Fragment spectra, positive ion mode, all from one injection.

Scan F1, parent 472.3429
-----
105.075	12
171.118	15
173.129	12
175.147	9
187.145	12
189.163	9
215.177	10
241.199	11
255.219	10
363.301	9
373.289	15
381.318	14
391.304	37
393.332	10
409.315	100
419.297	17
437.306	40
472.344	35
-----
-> Tentative composition C29H46NO4+. Some main peaks are unassigned, so the spectrum may be mixed. RT 7.8 min.

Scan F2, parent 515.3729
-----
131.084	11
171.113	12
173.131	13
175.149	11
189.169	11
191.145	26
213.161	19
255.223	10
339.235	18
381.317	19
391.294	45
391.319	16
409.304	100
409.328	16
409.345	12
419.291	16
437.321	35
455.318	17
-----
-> Tentative composition C32H51O5+. RT 7.8 min.

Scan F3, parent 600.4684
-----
81.072	3
89.060	18 <C4H9O2+>
133.084	16
173.134	5
177.112	15 <C8H17O4+>
228.231	8 <C14H30NO+>
327.207	7
415.255	74 <C18H39O10+ loss of C12H27N>
600.470	100 <precursor>
-----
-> [M+NH4]+ of C30H62O10; probably Polidocanol, CCCCCCCCCCCCOCCOCCOCCOCCOCCOCCOCCOCCOCCO or a near isomer. Class: Organooxygen compounds. (p = 0.82). RT 7.8 min.
Chance of each structure for C30H62O10 [M+NH4]+: Polidocanol, CCCCCCCCCCCCOCCOCCOCCOCCOCCOCCOCCOCCOCCO (82%); none of these (18%)

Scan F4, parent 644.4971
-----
89.059	26 <C4H9O2+>
133.088	16
177.116	22
278.281	4
346.270	4
347.281	7 <C19H39O5+>
348.286	91
459.261	30
459.288	45
626.412	17
627.418	29
627.456	9
644.495	100 <precursor>
-----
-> Tentative composition C32H70NO11+. This scan alone may not settle the call. (p = 0.72). RT 7.8 min.

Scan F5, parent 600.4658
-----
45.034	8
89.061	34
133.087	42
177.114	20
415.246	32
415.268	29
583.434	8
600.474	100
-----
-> Composition C30H66NO10+; not identified further. This scan alone may not settle the call. RT 7.8 min.

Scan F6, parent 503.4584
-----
81.072	33
89.061	26
95.087	32
97.099	18
109.104	49
119.084	51 <C9H11+>
135.116	49 <C10H15+>
161.135	36
179.113	19
217.196	52 <C16H25+>
224.128	31
235.206	93 <C16H27O+>
252.219	22
252.235	100 <C16H30NO+>
360.211	31
407.324	28
486.328	31
486.361	41
-----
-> Tentative composition C32H59N2O2+. Another ion of the same compound would help confirm this. (p = 0.73). RT 7.8 min.

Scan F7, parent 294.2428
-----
67.056	7
79.057	5
81.071	6 <C6H9+>
85.066	4 <C5H9O+>
91.055	5 <C7H7+>
93.071	9 <C7H9+>
95.048	11 <C6H7O+ loss of C12H25NO>
95.086	9 <C7H11+ loss of C11H21NO2>
105.070	4 <C8H9+ loss of C10H23NO2>
107.084	6 <C8H11+ loss of C10H21NO2>
135.116	5 <C10H15+ loss of C8H17NO2>
137.097	17 <C9H13O+ loss of C9H19NO>
151.111	10 <C10H15O+ loss of C8H17NO>
277.217	100 <C18H29O2+ loss of NH3>
294.241	10 <precursor>
-----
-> Composition C18H32NO2+; not identified further. This scan alone may not settle the call. (p = 0.96). RT 7.8 min.

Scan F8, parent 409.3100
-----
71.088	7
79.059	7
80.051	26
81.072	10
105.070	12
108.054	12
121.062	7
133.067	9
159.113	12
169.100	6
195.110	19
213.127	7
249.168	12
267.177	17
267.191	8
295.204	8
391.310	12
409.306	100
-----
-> Tentative composition C23H41N2O4+. This scan alone may not settle the call. RT 7.9 min.

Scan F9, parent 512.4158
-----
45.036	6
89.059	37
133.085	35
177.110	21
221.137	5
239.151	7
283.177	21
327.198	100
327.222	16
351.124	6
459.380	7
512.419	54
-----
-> Composition C26H58NO8+; not identified further. This scan alone may not settle the call. RT 7.9 min.

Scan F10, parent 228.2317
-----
41.042	6
43.055	5 <C3H7+ loss of C11H23NO>
43.064	3
44.014	4 <CH2NO+ loss of C13H28>
57.070	4 <C4H9+ loss of C10H21NO>
57.079	2
67.054	3 <C5H7+ loss of C9H23NO>
69.070	4 <C5H9+ loss of C9H21NO>
71.049	5 <C4H7O+ loss of C10H23N>
71.085	5 <C5H11+ loss of C9H19NO>
74.060	7 <C3H8NO+ loss of C11H22>
81.071	4 <C6H9+ loss of C8H21NO>
88.074	26
95.086	3 <C7H11+ loss of C7H19NO>
102.091	6 <C5H12NO+ loss of C9H18>
116.108	18 <C6H14NO+ loss of C8H16>
130.124	5 <C7H16NO+ loss of C7H14>
228.231	100 <precursor>
-----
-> Composition C14H30NO+; not identified further. Class: Fatty Acyls. (p = 1.00). RT 7.9 min.

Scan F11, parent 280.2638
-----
55.057	36
67.056	50 <C5H7+>
69.071	41 <C5H9+>
77.037	25
79.055	28 <C6H7+>
81.071	79 <C6H9+ loss of C12H25NO>
91.055	24 <C7H7+ loss of C11H27NO>
93.070	41 <C7H9+ loss of C11H25NO>
95.084	65 <C7H11+ loss of C11H23NO>
109.099	43
133.099	24
135.116	31 <C10H15+ loss of C8H19NO>
147.115	35
149.024	100
150.027	75
161.128	24
245.225	39 <C18H29+ loss of H2O + NH3>
263.237	40 <C18H31O+ loss of NH3>
-----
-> Composition C18H34NO+; not identified further. (p = 0.96). RT 7.9 min.

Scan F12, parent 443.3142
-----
69.069	18 <C5H9+>
81.071	22 <C6H9+>
105.069	23 <C8H9+>
125.133	13 <C9H17+>
135.117	16 <C10H15+>
143.086	22 <C11H11+>
145.107	20
163.108	19
173.095	21 <C12H13O+>
189.140	13
197.139	13
211.147	14 <C16H19+>
283.179	16
285.182	12 <C19H25O2+ loss of C9H18O2>
407.293	14 <C28H39O2+ loss of 2 H2O>
425.303	69 <C28H41O3+ loss of H2O>
425.313	48
443.320	100 <precursor>
-----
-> Tentative composition C28H43O4+. (p = 0.60). RT 7.9 min.

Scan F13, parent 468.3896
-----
45.035	9
89.060	55
133.087	49
149.132	6 <C11H17+>
163.109	4
177.112	8
195.120	5
239.143	16
283.174	100 <C12H27O7+ loss of C12H27N>
299.088	4
409.305	7
433.274	10
451.343	5
451.374	26
468.384	27
-----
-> C24H54NO7+; most likely C24H50O7 as [M+NH4]+. No structure assigned. Class: Organooxygen compounds. (p = 0.74). RT 7.9 min.
Chance of each structure for C24H50O7 [M+NH4]+: Hexaethylene glycol monododecyl ether, CCCCCCCCCCCCOCCOCCOCCOCCOCCOCCO (14%); CCCCCCCCCCC(C)OCCOCCOCCOCCOCCOCCO (in silico) (10%); CC(C)CC(C)CC(CC(C)C)OCCOCCOCCOCCOCCOCCO (5%); none of these (71%)

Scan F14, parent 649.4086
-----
145.028	15 <C9H5O2+>
175.144	17
177.054	58 <C10H9O3+>
177.163	19 <C13H21+>
189.160	15
195.065	34 <C10H11O4+>
201.162	13 <C15H21+>
203.179	21 <C15H23+>
221.155	7 <C14H21O2+>
243.206	6
315.230	12 <C21H31O2+>
391.341	21 <C22H47O5+>
409.343	25 <C29H45O+>
411.319	21
411.335	13
437.340	100 <C30H45O2+>
631.385	6
631.405	10 <C40H55O6+ loss of H2O>
-----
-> Tentatively Eucalyptolic acid, COc1cc(C=CC(=O)OC2C(O)CC3(C)C(CCC4(C)C3CC=C3C5CC(C)(C)CCC5(C(=O)O)CCC34C)C2(C)C)ccc1O or a related isomer (C40H56O7, [M+H]+). Class: Prenol lipids. (p = 0.50). RT 7.9 min.

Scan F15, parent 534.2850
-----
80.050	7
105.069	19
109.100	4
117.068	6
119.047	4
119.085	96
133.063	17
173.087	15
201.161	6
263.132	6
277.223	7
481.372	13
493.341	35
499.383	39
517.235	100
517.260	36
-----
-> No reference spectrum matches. No confident formula. Mass differences fit NH3 to 517.260. By mass alone: 80.050 C5H6N+. RT 7.9 min.

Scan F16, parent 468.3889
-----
45.036	6
89.060	40
133.086	45
177.111	14
283.173	100 <C12H27O7+ loss of C12H27N>
450.314	15
451.363	10 <C24H51O7+ loss of NH3>
468.384	7 <precursor>
-----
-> C24H54NO7+; most likely C24H50O7 as [M+NH4]+. No structure assigned. Class: Organooxygen compounds. (p = 0.75). RT 7.9 min.
Chance of each structure for C24H50O7 [M+NH4]+: Hexaethylene glycol monododecyl ether, CCCCCCCCCCCCOCCOCCOCCOCCOCCOCCO (14%); CCCCCCCCCCC(C)OCCOCCOCCOCCOCCOCCO (in silico) (10%); CC(C)CC(C)CC(CC(C)C)OCCOCCOCCOCCOCCOCCO (5%); none of these (71%)

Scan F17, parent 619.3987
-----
147.045	33 <C9H7O2+>
147.117	10 <C11H15+>
165.054	11 <C9H9O3+>
175.145	6
177.164	10 <C13H21+>
189.163	16 <C14H21+>
201.161	16
203.179	26 <C15H23+>
215.176	7
241.189	7
247.168	15 <C16H23O2+>
391.335	18 <C29H43+>
409.346	33 <C29H45O+>
411.331	31
437.344	100 <C30H45O2+ loss of C9H10O4>
455.355	6 <C30H47O3+ loss of C9H8O3>
601.462	7
619.403	28 <precursor>
-----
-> Tentatively 3-O-cis-Coumaroylmaslinic acid, CC1(C)CCC2(C(=O)O)CCC3(C)C(=CCC4C5(C)CC(O)C(OC(=O)C=Cc6ccc(O)cc6)C(C)(C)C5CCC43C)C2C1 or a related isomer (C39H54O6, [M+H]+). (p = 0.51). RT 7.9 min.
Chance of each structure for C39H54O6 [M+H]+: 3-O-cis-Coumaroylmaslinic acid, CC1(C)CCC2(C(=O)O)CCC3(C)C(=CCC4C5(C)CC(O)C(OC(=O)C=Cc6ccc(O)cc6)C(C)(C)C5CCC43C)C2C1 (16%); CC1CCC2(C(=O)O)CCC3(C)C(=CCC4C5(C)CC(O)C(OC(=O)C=Cc6ccc(O)cc6)C(C)(C)C5CCC43C)C2C1C (9%); none of these (75%)

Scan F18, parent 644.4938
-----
45.035	3 <C2H5O+>
89.061	11 <C4H9O2+>
99.116	1 <C7H15+>
105.071	1 <C8H9+>
111.116	1 <C8H15+>
119.086	3 <C9H11+>
133.084	7 <C6H13O3+>
177.112	2 <C8H17O4+>
177.117	4
184.127	4
221.136	7
257.247	2 <C16H33O2+>
314.349	2
439.300	1
584.383	6
609.447	2
627.465	18 <C32H67O11+ loss of NH3>
644.496	100 <precursor>
-----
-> [M+NH4]+ of C32H66O11; probably CCCCCCCCCCCCOCCOCCOCCOCCOCCOCCOCCOCCOCCOCCO or a near isomer. (p = 0.71). RT 7.9 min.
Chance of each structure for C32H66O11 [M+NH4]+: CCCCCCCCCCCCOCCOCCOCCOCCOCCOCCOCCOCCOCCOCCO (71%); none of these (29%)

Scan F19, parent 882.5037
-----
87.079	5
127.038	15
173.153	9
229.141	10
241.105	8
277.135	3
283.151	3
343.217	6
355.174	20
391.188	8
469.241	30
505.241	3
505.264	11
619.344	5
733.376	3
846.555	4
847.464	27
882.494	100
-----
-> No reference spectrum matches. No confident formula. Mass differences fit H2O + NH3 to 847.464. RT 7.9 min.

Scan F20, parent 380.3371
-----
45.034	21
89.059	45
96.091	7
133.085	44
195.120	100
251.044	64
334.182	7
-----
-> Composition C20H46NO5+; not identified further. This scan alone may not settle the call. Some main peaks are unassigned, so the spectrum may be mixed. RT 8.0 min.

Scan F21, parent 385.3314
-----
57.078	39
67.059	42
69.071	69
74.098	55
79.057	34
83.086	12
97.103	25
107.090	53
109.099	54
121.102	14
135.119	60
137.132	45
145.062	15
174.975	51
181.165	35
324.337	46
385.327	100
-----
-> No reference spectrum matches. No confident formula. By mass alone: 121.102 C9H13+, 83.086 C6H11+, 69.071 C5H9+. RT 8.0 min.

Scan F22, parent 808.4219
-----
137.058	15 <C8H9O2+>
151.082	7
161.060	19 <C10H9O2+>
163.069	6
179.069	32 <C10H11O3+>
199.075	29 <C13H11O2+>
231.081	4 <C17H11O+>
259.088	17
263.125	23
289.085	5 <C19H13O3+>
291.100	15 <C19H15O3+>
291.122	15 <C16H19O5+>
323.126	91 <C20H19O4+>
393.176	38 <C17H29O10+>
425.177	6 <C28H25O4+>
425.197	100 <C25H29O6+>
479.257	13 <C33H35O3+>
755.527	12
-----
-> C45H62NO12+; most likely C45H58O12 as [M+NH4]+. No structure assigned. (p = 0.78). RT 8.0 min.
Chance of each structure for C45H58O12 [M+NH4]+: COc1cc(C(Oc2ccc(C=CCOC(=O)CC(C)C)cc2OC)C(COC(=O)CC(C)C)Oc2ccc(C=CCOC(=O)CC(C)C)cc2OC)ccc1O (in silico) (19%); none of these (81%)

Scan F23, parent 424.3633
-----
45.036	24
89.059	74
133.085	47
151.096	6 <C6H15O4+>
177.108	18
239.147	100 <C10H23O6+ loss of C12H27N>
-----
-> [M+NH4]+ of C22H46O6; probably Laureth-5, CCCCCCCCCCCCOCCOCCOCCOCCOCCO or a near isomer. Class: Organooxygen compounds. (p = 0.76). RT 8.0 min.
Chance of each structure for C22H46O6 [M+NH4]+: Laureth-5, CCCCCCCCCCCCOCCOCCOCCOCCOCCO (48%); CCCCCCCCCCC(C)OCCOCCOCCOCCOCCO (17%); CCCCCCCCCC(CC)OCCOCCOCCOCCOCCO (9%); CCCCCCCC(CCCC)OCCOCCOCCOCCOCCO (4%); none of these (22%)

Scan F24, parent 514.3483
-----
121.102	21 <C9H13+>
133.096	19
175.147	37 <C13H19+>
228.233	67 <C14H30NO+>
277.195	17
349.244	17
373.298	26 <C21H41O5+ loss of C3H12NO3P>
391.296	100 <C21H44O4P+ loss of C3H9NO4>
391.323	15
401.285	22 <C22H42O4P+ loss of C2H11NO4>
419.291	40 <C22H44O5P+ loss of C2H9NO3>
437.316	28
451.326	60
461.357	13
479.310	13 <C24H48O7P+ loss of H2O + NH3>
479.329	34
497.325	47 <C24H50O8P+ loss of NH3>
497.347	40
-----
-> Tentative composition C24H53NO8P+. Another ion of the same compound would help confirm this. (p = 0.79). RT 8.0 min.

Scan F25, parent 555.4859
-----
67.055	14 <C5H7+>
81.070	35 <C6H9+>
107.084	18 <C8H11+>
109.104	28
135.117	48 <C10H15+>
145.100	21 <C11H13+>
149.133	21 <C11H17+>
151.148	18 <C11H19+>
170.152	13
173.138	19
177.158	15 <C8H21N2O2+>
182.153	13 <C11H20NO+>
228.232	17 <C14H30NO+>
243.213	49 <C18H27+>
261.224	100
278.243	63
327.089	13
475.341	21
-----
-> Tentative composition C36H63N2O2+. (p = 0.79). RT 8.0 min.

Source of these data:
Source given for the study: unidentified soil organisms
Acquired on: TripleTOF 5600
Method: positive mode, TripleTOF 5600
Material: soil
Study: Nitrogen deposition soil samples
MassIVE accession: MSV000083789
